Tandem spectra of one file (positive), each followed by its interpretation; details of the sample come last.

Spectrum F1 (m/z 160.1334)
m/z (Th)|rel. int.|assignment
55.0547|0.075|C4H7+ (loss of C4H11NO2)
60.0812|0.273|C3H10N+ (loss of C5H8O2)
72.0811|0.085|C4H10N+ (loss of C4H8O2)
83.0493|0.062|C5H7O+ (loss of C3H11NO)
101.0597|0.421|C5H9O2+ (loss of C3H9N)
114.0913|0.036|C6H12NO+ (loss of C2H6O)
117.0289|0.049|
119.0189|0.054|
128.0192|0.077|
130.0368|0.037|
139.0420|0.180|
148.0473|0.459|
149.0462|0.088|
160.1333|1.000|C8H18NO2+ (precursor)
ID: Best ion formula, uncertain: C8H18NO2+. This scan alone may not settle the call. tR 0.3 min.

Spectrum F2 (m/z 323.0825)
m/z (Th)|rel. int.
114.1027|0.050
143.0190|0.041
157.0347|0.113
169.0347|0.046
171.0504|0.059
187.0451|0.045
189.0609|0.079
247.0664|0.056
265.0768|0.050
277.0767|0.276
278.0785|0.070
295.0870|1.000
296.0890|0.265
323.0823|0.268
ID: Formula candidates: C9H15N4O9+ (score 0.18, explains 83%). Precursor loses CO to 295.0870, CH2O2 to 277.0767. tR 0.3 min.

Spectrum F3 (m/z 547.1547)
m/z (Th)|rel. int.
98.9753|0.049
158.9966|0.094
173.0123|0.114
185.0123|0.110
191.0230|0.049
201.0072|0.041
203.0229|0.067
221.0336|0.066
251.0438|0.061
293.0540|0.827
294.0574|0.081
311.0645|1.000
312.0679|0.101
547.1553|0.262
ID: Formula candidates: C17H33N4O12P2+ (score 0.11, explains 100%). tR 0.3 min.

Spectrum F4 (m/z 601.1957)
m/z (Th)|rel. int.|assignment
277.0895|1.000|C9H18NaO8+
278.0934|0.103|
295.0871|0.111|
296.0895|0.024|
311.0622|0.025|
347.0948|0.074|C12H20NaO10+
365.0837|0.026|
439.1338|0.027|
455.1075|0.121|
554.1512|0.030|
555.1445|0.036|
601.1947|0.463|C21H38NaO18+ (precursor)
ID: Likely formula C21H38O18 ([M+Na]+, ion C21H38NaO18+). Class: Glycerolipids. tR 0.3 min.

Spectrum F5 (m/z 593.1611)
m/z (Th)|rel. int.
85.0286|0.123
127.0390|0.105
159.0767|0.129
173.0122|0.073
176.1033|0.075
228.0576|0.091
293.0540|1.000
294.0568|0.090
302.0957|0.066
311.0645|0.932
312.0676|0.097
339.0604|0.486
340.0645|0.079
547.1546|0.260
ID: Precursor loses CH2O2 to 547.1546. Small ions: 85.0286 C4H5O2+. tR 0.3 min.

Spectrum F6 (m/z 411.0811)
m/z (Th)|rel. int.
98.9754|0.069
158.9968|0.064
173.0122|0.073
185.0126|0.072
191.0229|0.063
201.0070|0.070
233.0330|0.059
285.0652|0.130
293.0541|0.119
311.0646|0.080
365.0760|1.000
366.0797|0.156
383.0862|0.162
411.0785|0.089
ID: Precursor loses CO to 383.0862, CH2O2 to 365.0760. tR 0.3 min.

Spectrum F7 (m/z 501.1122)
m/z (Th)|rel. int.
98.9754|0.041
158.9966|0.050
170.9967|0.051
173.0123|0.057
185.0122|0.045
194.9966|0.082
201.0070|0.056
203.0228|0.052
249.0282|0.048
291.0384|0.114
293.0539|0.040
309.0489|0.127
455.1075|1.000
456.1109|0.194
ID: Likely metal adduct ion. tR 0.3 min.

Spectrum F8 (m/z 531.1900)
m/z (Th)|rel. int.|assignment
157.0348|0.036|
247.0662|0.022|
265.0771|0.023|
277.0899|1.000|C9H18NaO8+
278.0948|0.102|
293.0538|0.021|
295.0870|0.399|
296.0890|0.088|
ID: Likely formula C9H18O8 ([2M+Na]+, ion C18H36NaO16+). This ion alone may not settle the call. tR 0.3 min.

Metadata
Source: Rattus norvegicus
Acquired on: Q Exactive
Preparation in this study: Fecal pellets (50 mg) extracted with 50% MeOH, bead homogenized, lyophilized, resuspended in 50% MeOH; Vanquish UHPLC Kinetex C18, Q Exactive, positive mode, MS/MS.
Sample metadata: material: feces
Study: ONR RatStudy
Tags: Sleep Deprivation
